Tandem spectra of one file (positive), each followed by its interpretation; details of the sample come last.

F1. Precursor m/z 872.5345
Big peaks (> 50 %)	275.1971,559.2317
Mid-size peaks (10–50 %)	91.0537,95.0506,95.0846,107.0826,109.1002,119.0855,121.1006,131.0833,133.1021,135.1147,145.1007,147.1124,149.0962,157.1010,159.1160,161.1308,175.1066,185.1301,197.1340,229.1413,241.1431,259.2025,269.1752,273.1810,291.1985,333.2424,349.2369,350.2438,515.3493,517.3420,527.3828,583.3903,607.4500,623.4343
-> Ion formula probably C45H78NO15+. (p = 0.54). RT = 430 s.
Fragment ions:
607.4500 = C36H63O7+
559.2317 = C26H39O13+
350.2438 = C24H32NO+
349.2369 = C24H31NO+•
333.2424 = C24H31N+•
275.1971 = C18H27O2+
269.1752 = C18H23NO+•
259.2025 = C18H27O+
241.1431 = C16H19NO+•
229.1413 = C12H21O4+
185.1301 = C14H17+
159.1160 = C12H15+
145.1007 = C11H13+
119.0855 = C9H11+
109.1002 = C8H13+
95.0846 = C7H11+
91.0537 = C7H7+

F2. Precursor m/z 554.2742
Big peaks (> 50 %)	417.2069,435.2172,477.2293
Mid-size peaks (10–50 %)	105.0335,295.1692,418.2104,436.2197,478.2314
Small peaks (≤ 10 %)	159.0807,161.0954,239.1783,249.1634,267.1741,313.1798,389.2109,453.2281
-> Formula candidates: C26H45NNaO8S+ 0.21. RT = 429 s

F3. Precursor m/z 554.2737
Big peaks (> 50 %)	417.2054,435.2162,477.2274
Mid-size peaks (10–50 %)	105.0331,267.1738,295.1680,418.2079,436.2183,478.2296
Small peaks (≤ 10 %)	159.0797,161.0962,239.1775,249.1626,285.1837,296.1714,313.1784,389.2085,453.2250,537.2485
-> Formula candidates: C26H45NNaO8S+ 0.13. RT = 414 s

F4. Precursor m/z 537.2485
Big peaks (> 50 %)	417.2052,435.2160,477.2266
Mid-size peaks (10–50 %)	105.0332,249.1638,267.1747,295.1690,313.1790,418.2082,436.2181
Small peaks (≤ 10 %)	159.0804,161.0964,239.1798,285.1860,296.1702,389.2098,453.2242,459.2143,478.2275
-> Ion formula probably C31H37O8+. This scan alone may not settle the call. RT = 416 s

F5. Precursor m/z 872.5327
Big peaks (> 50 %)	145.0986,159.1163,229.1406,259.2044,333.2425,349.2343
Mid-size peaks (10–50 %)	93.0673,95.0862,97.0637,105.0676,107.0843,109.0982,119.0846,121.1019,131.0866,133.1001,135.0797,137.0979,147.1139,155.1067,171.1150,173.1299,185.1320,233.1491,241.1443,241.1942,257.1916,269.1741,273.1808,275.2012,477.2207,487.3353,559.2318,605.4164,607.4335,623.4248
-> By mass alone: 171.1150 C13H15+, 159.1163 C12H15+, 135.0797 C9H11O+, 119.0846 C9H11+, 107.0843 C8H11+. RT = 415 s

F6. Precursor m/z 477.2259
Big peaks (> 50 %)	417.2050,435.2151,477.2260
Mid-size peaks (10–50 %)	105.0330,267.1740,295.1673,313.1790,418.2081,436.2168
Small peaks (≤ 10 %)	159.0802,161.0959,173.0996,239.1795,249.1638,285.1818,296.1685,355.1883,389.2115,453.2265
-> Ion formula probably C29H33O6+. May be an in-source fragment. (p = 0.77). RT = 427 s.
Fragment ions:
477.2260 = C29H33O6+ (precursor)
435.2151 = C27H31O5+ (C2H2O lost)
417.2050 = C27H29O4+ (C2H4O2 lost)
313.1790 = C20H25O3+
295.1673 = C20H23O2+
105.0330 = C7H5O+

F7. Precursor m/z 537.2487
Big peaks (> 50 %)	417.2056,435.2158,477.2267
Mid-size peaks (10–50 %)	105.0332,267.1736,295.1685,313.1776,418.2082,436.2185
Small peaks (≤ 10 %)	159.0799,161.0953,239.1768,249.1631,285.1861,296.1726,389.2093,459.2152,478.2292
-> Ion formula probably C31H37O8+. This scan alone may not settle the call. RT = 415 s

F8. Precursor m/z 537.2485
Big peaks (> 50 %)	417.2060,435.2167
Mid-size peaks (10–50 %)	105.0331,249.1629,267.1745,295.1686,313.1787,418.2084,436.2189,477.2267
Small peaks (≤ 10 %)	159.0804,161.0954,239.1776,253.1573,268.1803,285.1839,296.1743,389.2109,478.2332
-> Ion formula probably C31H37O8+. This scan alone may not settle the call. RT = 417 s

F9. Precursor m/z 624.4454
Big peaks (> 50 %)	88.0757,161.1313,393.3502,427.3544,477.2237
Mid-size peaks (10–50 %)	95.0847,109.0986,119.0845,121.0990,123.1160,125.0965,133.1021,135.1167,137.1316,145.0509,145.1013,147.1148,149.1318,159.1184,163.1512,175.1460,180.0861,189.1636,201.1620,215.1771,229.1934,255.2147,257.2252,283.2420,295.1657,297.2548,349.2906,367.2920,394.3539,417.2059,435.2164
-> Composition C35H62NO8+; not identified further. (p = 0.98). RT = 428 s.
Fragment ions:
427.3544 = C29H47O2+
349.2906 = C19H41O5+
297.2548 = C22H33+
295.1657 = C20H23O2+
257.2252 = C19H29+
229.1934 = C17H25+
215.1771 = C16H23+
201.1620 = C15H21+
180.0861 = C6H14NO5+
175.1460 = C13H19+
137.1316 = C10H17+
123.1160 = C9H15+
119.0845 = C9H11+
95.0847 = C7H11+

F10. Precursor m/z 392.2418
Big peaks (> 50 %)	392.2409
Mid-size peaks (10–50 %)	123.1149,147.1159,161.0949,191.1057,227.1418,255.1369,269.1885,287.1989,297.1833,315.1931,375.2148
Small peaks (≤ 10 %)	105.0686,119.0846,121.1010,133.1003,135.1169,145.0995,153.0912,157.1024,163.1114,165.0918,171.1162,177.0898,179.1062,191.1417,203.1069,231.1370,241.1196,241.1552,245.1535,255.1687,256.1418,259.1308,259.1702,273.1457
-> C22H34NO5+; most likely C22H30O5 as [M+NH4]+. No structure assigned. (p = 0.95). RT = 422 s.
Fragment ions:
392.2409 = C22H34NO5+ (precursor)
375.2148 = C22H31O5+ (NH3 lost)
315.1931 = C20H27O3+ (C2H7NO2 lost)
297.1833 = C20H25O2+ (C2H9NO3 lost)
287.1989 = C19H27O2+
273.1457 = C17H21O3+
269.1885 = C19H25O+
259.1308 = C16H19O3+
231.1370 = C15H19O2+
227.1418 = C16H19O+
191.1417 = C13H19O+
191.1057 = C12H15O2+
179.1062 = C11H15O2+
177.0898 = C11H13O2+
171.1162 = C13H15+
163.1114 = C11H15O+
161.0949 = C11H13O+
145.0995 = C11H13+
123.1149 = C9H15+
119.0846 = C9H11+
105.0686 = C8H9+

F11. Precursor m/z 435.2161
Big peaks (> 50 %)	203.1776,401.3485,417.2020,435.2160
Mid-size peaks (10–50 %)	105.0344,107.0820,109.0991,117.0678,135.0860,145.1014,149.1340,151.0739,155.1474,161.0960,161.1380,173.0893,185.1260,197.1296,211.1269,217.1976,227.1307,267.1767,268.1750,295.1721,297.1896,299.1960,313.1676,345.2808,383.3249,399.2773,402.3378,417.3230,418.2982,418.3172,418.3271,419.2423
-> Precursor loses H2O to 417.2020. RT = 417 s

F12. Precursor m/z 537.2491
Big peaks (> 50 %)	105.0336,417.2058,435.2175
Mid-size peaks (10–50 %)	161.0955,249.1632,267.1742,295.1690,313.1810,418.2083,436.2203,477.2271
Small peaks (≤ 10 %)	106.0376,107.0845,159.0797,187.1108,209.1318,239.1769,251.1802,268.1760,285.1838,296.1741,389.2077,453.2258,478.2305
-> Precursor loses C2H4O2 to 477.2271. Formula candidates: C28H41O8S+ 0.19. RT = 424 s

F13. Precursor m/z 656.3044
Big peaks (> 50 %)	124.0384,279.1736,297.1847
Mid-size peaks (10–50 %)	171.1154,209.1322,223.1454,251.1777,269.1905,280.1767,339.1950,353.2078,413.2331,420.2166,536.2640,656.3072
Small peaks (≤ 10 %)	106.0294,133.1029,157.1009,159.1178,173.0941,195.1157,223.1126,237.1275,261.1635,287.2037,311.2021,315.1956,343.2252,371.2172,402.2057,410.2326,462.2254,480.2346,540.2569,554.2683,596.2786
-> C35H46NO11+; most likely C35H45NO11 as [M+H]+. No structure assigned. (p = 0.84). RT = 420 s.
Fragment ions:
656.3072 = C35H46NO11+ (precursor)
596.2786 = C33H42NO9+ (C2H4O2 lost)
540.2569 = C30H38NO8+
480.2346 = C28H34NO6+
462.2254 = C28H32NO5+
413.2331 = C18H37O10+
371.2172 = C23H31O4+
353.2078 = C23H29O3+
343.2252 = C22H31O3+
339.1950 = C25H25N+•
279.1736 = C20H23O+
251.1777 = C19H23+
223.1454 = C17H19+
195.1157 = C15H15+
173.0941 = C12H13O+
171.1154 = C13H15+
157.1009 = C12H13+
124.0384 = C6H6NO2+

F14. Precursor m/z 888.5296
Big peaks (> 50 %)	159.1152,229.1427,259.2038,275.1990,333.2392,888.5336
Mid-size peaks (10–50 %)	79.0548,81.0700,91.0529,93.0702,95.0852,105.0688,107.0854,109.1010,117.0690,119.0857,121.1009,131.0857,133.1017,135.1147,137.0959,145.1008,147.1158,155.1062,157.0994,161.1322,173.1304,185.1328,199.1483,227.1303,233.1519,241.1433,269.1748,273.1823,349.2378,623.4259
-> By mass alone: 173.1304 C13H17+, 159.1152 C12H15+, 157.0994 C12H13+, 155.1062 C9H15O2+, 145.1008 C11H13+, 137.0959 C9H13O+, 117.0690 C9H9+, 109.1010 C8H13+, 107.0854 C8H11+, 105.0688 C8H9+, 95.0852 C7H11+, 91.0529 C7H7+, 81.0700 C6H9+. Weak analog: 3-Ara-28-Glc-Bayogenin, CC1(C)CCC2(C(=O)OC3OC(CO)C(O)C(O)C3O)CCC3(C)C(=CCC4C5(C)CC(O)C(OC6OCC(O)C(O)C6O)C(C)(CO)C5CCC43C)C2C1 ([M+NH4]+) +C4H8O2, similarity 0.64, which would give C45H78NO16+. RT = 420 s

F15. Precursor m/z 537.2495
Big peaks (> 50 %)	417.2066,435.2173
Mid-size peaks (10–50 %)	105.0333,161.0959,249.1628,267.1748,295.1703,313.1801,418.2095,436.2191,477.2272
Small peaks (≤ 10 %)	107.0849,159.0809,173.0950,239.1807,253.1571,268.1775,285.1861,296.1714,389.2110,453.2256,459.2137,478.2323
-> Precursor loses C2H4O2 to 477.2272. RT = 429 s

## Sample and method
Species: Euphorbia lagascae
Instrument: maXis
Method: LC-MS/MS reverse phase C18, ESI positive, qTOF maXis II
Material: whole plant, pooled specimens
Extract: ethyl acetate then acetonitrile
Setting: botanical garden greenhouse
Dataset: Metabolomic profiles of 43 Euphorbia species
